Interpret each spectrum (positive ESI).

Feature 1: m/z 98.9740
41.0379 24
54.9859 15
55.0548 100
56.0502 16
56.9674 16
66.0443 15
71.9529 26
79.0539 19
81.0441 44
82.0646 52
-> Not annotated. Observed at 3.9 min.

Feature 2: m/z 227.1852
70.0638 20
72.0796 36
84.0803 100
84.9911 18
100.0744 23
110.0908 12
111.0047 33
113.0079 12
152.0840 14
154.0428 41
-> Small ions: 84.0803 C5H10N+, 72.0796 C4H10N+, 70.0638 C4H8N+. Observed at 3.9 min.

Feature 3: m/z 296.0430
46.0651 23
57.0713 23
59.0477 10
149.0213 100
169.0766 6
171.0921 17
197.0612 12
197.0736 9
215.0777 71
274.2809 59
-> Small ions: 59.0477 C3H7O+, 57.0713 C4H9+, 46.0651 C2H8N+. Observed at 3.9 min.

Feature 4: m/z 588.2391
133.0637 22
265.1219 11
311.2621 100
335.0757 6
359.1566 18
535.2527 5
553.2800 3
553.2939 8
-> Tentative formulas, best first: C28H39NNaO11+ (score 0.11, explains 86%). Observed at 3.9 min.

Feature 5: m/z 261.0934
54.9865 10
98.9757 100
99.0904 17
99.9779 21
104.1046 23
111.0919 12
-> Small ions: 111.0919 C6H11N2+, 99.0904 C5H11N2+. Observed at 3.9 min.

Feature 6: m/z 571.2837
155.0098 14 C3H8O5P+
237.2208 17 C16H29O+
311.2597 100 C19H35O3+
312.2625 3
335.0792 6
362.9990 4
391.2236 4 C19H36O6P+ (loss of C6H12O6)
511.2581 8
511.2812 8
554.2527 3
-> Tentatively the lipid LPI 16:1 (C25H47O12P, [M+H]+). Observed at 3.9 min.

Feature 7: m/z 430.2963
149.0990 6
158.0814 7 C7H12NO3+
197.1274 13
223.1477 21 C17H19+
227.1446 9 C16H19O+
241.1839 7
293.2224 6 C22H29+ (loss of C4H11NO4)
319.2493 47
337.2547 31 C24H33O+ (loss of C2H7NO3)
412.2863 100 C26H38NO3+ (loss of H2O)
-> [M+H-2H2O]+ of C26H43NO6; best candidate, uncertain: glycocholic acid, CC(CCC(=O)NCC(=O)O)C1CCC2C3C(O)CC4CC(O)CCC4(C)C3CC(O)C12C. Observed at 4.0 min.
Possible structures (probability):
glycocholic acid, CC(CCC(=O)NCC(=O)O)C1CCC2C3C(O)CC4CC(O)CCC4(C)C3CC(O)C12C as [M+H-2H2O]+ (0.51)
CC(CCC(=O)NCC(=O)O)C1CCC2C3CCC4CC(=O)CCC4(C)C3CC(O)C12C as [M+H-H2O]+ (in silico) (0.03)
not listed (0.46)

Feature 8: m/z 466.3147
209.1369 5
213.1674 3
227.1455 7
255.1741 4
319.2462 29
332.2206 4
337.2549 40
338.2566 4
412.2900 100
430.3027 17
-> Ion formula C26H44NO6+; adduct and structure open. Observed at 4.0 min.

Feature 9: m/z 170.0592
92.0513 13
93.0583 30
97.0646 39
107.0859 25
115.0533 100 C9H7+ (loss of C2HNO)
116.0498 33 C8H6N+ (loss of C3H2O)
124.0862 19
132.0846 16
142.0637 45 C10H8N+ (loss of CO)
170.0588 51 C11H8NO+ precursor
-> Likely formula C11H7NO ([M+H]+, ion C11H8NO+). Observed at 4.0 min.

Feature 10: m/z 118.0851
58.0656 100 C3H8N+ (loss of C2H4O2)
59.0741 12
65.0389 3
90.0468 10
91.0537 28
118.0869 9 C5H12NO2+ precursor
-> Best ion formula, uncertain: C5H12NO2+. Observed at 4.0 min.

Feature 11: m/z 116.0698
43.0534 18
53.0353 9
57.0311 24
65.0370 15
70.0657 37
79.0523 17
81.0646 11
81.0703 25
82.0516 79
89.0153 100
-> Ion formula C5H10NO2+; adduct and structure open. Possibly formed in the source. Much of the strong signal is not assigned to this ion. Observed at 4.1 min.

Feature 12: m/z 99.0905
41.0381 20 C3H5+ (loss of C2H6N2)
53.0379 26 C4H5+ (loss of CH6N2)
54.0348 20 C3H4N+ (loss of C2H7N)
54.9857 13
55.0537 100 C4H7+ (loss of CH4N2)
56.9667 21
71.9518 13
79.0548 40
82.0656 67 C5H8N+ (loss of NH3)
99.0916 68 C5H11N2+ precursor
-> Likely formula C5H10N2 ([M+H]+, ion C5H11N2+). Observed at 4.1 min.

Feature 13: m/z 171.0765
67.0396 19
68.0510 57 C4H6N+ (loss of C3H5NO3)
70.0649 19 C4H8N+ (loss of C3H3NO3)
80.0470 16
84.0782 27
86.0595 32 C4H8NO+ (loss of C3H3NO2)
107.0600 95 C6H7N2+ (loss of CH2O2 + H2O)
116.0681 69
125.0678 100
144.0649 72 C6H10NO3+ (loss of HCN)
-> Likely formula C7H10N2O3 ([M+H]+, ion C7H11N2O3+). Observed at 4.1 min.
Possible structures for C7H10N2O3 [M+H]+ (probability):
1-(cyanomethyl)-4-hydroxypyrrolidine-2-carboxylic acid, N#CCN1CC(O)CC1C(=O)O (0.08)
O=C(O)CCCC1NC=NC1=O (in silico) (0.05)
not listed (0.87)

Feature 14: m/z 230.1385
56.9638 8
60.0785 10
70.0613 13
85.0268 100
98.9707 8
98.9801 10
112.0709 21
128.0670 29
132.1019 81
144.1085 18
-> Tentative formulas, best first: C11H20NO4+ (score 0.20, explains 37%). Observed at 4.1 min.

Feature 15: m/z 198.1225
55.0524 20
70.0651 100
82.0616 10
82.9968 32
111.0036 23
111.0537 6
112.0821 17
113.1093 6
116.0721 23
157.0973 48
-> Small ions: 70.0651 C4H8N+, 55.0524 C4H7+. Observed at 4.1 min.

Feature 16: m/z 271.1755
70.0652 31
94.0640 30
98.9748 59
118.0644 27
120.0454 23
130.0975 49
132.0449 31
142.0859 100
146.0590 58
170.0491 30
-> Small ions: 70.0652 C4H8N+. Observed at 4.1 min.

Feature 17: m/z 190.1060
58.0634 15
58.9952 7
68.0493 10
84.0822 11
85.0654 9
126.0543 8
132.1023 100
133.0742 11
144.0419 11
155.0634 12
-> Neutral losses: C5H8O4 to 58.0634. Tentative formulas, best first: C8H16NO4+ (score 0.73, explains 77%). Under C8H16NO4+: assigned ions: 132.1023 C6H14NO2+, 126.0543 C6H8NO2+, 85.0654 C5H9O+, 84.0822 C5H10N+, 68.0493 C4H6N+, 58.0634 C3H8N+. Observed at 4.1 min.

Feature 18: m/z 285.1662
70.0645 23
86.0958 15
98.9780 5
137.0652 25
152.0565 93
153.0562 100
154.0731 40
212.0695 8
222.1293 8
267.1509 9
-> Small ions: 86.0958 C5H12N+, 70.0645 C4H8N+. Observed at 4.1 min.

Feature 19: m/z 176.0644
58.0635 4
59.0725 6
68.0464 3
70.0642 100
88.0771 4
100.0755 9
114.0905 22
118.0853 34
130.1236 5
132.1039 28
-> Not annotated. Observed at 4.1 min.

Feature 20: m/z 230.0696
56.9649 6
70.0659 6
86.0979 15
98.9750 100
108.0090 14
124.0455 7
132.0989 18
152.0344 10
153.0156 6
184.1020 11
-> Small ions: 86.0979 C5H12N+, 70.0659 C4H8N+. Observed at 4.1 min.

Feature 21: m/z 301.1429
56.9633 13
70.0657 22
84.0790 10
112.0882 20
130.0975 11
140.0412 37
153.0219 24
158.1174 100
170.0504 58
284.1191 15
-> Neutral losses: NH3 to 284.1191. Small ions: 84.0790 C5H10N+, 70.0657 C4H8N+. Observed at 4.1 min.

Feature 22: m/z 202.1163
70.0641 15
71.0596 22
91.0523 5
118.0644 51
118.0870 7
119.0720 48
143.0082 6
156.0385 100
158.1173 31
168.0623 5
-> Small ions: 118.0870 C5H12NO2+, 71.0596 C3H7N2+, 70.0641 C4H8N+. Observed at 4.1 min.

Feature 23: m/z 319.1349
89.0580 1
103.0382 3 C4H7O3+
131.0649 2
170.0498 1
248.9908 1
261.1297 30
265.0200 2
281.0482 11
299.0705 1
319.1382 100 C12H24NaO8+ precursor
-> Best ion formula, uncertain: C12H24NaO8+. Observed at 4.1 min.

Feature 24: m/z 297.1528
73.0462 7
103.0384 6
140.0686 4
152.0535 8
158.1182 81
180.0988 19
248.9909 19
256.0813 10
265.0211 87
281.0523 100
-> Reads as siloxane background ion. Observed at 4.2 min.

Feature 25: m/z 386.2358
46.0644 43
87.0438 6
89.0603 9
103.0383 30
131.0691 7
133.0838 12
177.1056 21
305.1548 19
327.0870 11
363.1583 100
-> Small ions: 103.0383 C4H7O3+, 89.0603 C4H9O2+, 87.0438 C4H7O2+, 46.0644 C2H8N+. Observed at 4.2 min.

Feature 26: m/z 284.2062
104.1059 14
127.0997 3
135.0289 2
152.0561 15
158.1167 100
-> Small ions: 104.1059 C5H14NO+. Observed at 4.2 min.

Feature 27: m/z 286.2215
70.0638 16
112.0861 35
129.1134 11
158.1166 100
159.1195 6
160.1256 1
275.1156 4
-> Small ions: 70.0638 C4H8N+. Observed at 4.2 min.

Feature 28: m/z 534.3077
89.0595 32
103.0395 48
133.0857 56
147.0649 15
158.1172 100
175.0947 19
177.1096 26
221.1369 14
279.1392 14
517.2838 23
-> Neutral losses: NH3 to 517.2838. Small ions: 89.0595 C4H9O2+. Tentative formulas, best first: C26H48NO8S+ (score 0.25, explains 94%). Observed at 4.2 min.

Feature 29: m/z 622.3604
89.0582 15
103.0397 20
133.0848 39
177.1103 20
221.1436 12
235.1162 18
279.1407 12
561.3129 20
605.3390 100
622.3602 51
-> Neutral losses: NH3 to 605.3390. Small ions: 89.0582 C4H9O2+. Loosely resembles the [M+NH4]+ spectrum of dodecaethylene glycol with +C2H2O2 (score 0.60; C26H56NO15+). Observed at 4.2 min.

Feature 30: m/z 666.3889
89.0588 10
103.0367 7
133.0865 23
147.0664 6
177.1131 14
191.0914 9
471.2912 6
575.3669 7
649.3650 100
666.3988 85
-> Neutral losses: NH3 to 649.3650. Small ions: 103.0367 C4H7O3+, 89.0588 C4H9O2+. Tentative formulas, best first: C34H56N3O10+ (score 0.21, explains 96%). Observed at 4.2 min.

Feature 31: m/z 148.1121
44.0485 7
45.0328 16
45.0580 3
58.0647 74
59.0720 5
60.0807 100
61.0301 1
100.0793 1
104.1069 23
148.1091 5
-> Tentative formulas, best first: C10H14N+ (score 0.70, explains 70%). Top candidate: [M+H]+ of C10H13N. Under C10H14N+: assigned ions: 60.0807 C3H10N+, 58.0647 C3H8N+, 44.0485 C2H6N+. Observed at 4.3 min.

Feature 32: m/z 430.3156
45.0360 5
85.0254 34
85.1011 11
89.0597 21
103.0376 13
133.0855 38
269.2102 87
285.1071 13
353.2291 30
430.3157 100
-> Small ions: 103.0376 C4H7O3+, 89.0597 C4H9O2+, 85.1011 C6H13+. Observed at 4.3 min.

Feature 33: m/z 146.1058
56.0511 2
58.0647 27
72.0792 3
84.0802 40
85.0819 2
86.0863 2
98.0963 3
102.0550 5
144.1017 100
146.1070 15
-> Small ions: 84.0802 C5H10N+. Observed at 4.3 min.

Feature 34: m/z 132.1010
41.0383 55 C3H5+ (loss of C3H9NO2)
42.0330 3
43.0534 5 C3H7+ (loss of C3H7NO2)
44.0492 88 C2H6N+ (loss of C4H8O2)
45.0336 4 C2H5O+ (loss of C4H9NO)
56.0488 13 C3H6N+ (loss of C3H8O2)
57.0567 20
58.0639 11 C3H8N+ (loss of C3H6O2)
69.0693 95 C5H9+ (loss of CH5NO2)
86.0964 100 C5H12N+ (loss of CH2O2)
-> Tentatively Leucine, CC(C)CC(N)C(=O)O or a related isomer (C6H13NO2, [M+H]+). Class: Carboxylic acids and derivatives. Observed at 4.3 min.
Possible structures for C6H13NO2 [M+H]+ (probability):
Leucine, CC(C)CC(N)C(=O)O (0.62)
Isoleucine, CCC(C)C(N)C(=O)O (0.13)
not listed (0.25)

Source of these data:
Study design: Metabolites in vinegar were profiled by UPLC-QTOF-MS.
Preparation in this study: UPLC-QTOF-MS of vinegar, positive mode.
Sample metadata: run type: pooled QC; method: positive mode UPLC-QTOF
Title: Analysis of metabolites in vinegar using UPLC-Qtof-MS
MassIVE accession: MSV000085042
